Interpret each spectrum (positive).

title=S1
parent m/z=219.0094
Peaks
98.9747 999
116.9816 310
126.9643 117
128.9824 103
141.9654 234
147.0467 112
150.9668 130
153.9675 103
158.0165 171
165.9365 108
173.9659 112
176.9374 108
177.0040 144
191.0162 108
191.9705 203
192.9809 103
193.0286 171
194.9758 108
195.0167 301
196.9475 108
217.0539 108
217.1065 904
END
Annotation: Likely inorganic or metal-containing ion. RT 899 s.

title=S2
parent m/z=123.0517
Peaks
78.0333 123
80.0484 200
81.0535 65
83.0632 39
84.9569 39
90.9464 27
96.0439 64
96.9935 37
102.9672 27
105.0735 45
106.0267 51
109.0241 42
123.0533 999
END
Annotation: Formula: undetermined. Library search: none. RT 901 s.

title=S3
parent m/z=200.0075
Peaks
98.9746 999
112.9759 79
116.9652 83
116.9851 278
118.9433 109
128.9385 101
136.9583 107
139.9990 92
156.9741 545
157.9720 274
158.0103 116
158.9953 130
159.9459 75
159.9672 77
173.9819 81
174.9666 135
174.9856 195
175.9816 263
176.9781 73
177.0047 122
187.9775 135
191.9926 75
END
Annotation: Likely inorganic or metal-containing ion. RT 901 s.

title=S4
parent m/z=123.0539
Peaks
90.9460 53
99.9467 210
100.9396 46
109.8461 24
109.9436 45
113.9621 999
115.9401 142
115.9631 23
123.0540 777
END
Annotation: Likely inorganic or metal-containing ion. RT 842 s.

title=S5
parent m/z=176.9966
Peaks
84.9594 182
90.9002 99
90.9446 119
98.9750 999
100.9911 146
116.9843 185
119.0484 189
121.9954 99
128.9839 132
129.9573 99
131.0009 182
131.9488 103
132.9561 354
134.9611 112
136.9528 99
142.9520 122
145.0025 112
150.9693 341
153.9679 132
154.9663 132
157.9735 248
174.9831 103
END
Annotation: Tentative composition C4H3ClFN4O+. Some main peaks are unassigned, so the spectrum may be mixed. RT 899 s.

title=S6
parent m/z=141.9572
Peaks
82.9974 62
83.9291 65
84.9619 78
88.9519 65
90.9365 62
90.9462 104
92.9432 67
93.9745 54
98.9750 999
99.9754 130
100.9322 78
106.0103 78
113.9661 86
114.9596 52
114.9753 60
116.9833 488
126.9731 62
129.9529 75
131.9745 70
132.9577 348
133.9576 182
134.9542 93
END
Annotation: Likely inorganic or metal-containing ion. RT 897 s.

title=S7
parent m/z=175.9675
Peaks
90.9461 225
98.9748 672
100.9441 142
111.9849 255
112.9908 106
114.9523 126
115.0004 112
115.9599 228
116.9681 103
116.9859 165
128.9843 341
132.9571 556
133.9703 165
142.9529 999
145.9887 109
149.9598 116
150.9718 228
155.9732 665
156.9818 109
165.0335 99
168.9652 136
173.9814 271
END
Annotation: Likely inorganic or metal-containing ion. RT 898 s.

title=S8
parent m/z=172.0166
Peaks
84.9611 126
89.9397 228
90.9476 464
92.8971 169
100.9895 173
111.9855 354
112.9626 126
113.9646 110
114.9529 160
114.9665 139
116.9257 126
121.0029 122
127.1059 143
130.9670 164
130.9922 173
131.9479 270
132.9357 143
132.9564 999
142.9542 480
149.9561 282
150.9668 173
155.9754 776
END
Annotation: Likely inorganic or metal-containing ion. RT 898 s.

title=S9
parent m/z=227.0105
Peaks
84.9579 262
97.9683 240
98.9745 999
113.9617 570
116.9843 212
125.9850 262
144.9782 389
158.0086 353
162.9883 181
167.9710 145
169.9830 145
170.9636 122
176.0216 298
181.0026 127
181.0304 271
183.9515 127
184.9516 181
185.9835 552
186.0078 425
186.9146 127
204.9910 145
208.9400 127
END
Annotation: Likely inorganic or metal-containing ion. RT 859 s.

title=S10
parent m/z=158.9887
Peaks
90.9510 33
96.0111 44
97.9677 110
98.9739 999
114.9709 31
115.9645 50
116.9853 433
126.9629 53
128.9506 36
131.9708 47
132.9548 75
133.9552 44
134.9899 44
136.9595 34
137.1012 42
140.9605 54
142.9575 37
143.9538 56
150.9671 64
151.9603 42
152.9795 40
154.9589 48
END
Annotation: Likely inorganic or metal-containing ion. RT 898 s.

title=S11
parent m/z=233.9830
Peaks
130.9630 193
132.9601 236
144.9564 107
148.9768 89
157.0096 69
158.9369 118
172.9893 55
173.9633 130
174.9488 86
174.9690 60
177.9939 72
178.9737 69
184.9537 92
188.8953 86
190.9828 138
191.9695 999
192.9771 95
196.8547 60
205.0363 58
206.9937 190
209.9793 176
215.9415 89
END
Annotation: Likely inorganic or metal-containing ion. RT 882 s.

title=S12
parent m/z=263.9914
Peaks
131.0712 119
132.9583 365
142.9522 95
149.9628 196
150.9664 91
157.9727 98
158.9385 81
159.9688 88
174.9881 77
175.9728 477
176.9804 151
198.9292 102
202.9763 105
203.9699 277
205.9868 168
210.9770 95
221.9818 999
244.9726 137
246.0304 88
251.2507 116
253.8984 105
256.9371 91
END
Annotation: Likely inorganic or metal-containing ion. RT 851 s.

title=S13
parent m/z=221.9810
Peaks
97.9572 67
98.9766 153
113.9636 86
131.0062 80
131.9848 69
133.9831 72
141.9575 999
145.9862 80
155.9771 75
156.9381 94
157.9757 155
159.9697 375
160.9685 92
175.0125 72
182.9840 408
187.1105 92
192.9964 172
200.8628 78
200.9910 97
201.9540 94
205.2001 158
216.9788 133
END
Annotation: Likely inorganic or metal-containing ion. RT 840 s.

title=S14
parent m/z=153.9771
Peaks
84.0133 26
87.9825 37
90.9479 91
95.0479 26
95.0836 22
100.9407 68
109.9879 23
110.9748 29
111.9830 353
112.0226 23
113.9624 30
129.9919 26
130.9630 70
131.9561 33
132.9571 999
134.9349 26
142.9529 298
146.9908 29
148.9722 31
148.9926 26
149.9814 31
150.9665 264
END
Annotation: Likely inorganic or metal-containing ion. RT 898 s.

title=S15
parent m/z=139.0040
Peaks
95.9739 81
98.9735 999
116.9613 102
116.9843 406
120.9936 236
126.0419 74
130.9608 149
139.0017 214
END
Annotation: Likely inorganic or metal-containing ion. RT 894 s.

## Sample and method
Organism or sample type: Mus musculus
Instrument: maXis
Health: autism spectrum disorder model
Dataset: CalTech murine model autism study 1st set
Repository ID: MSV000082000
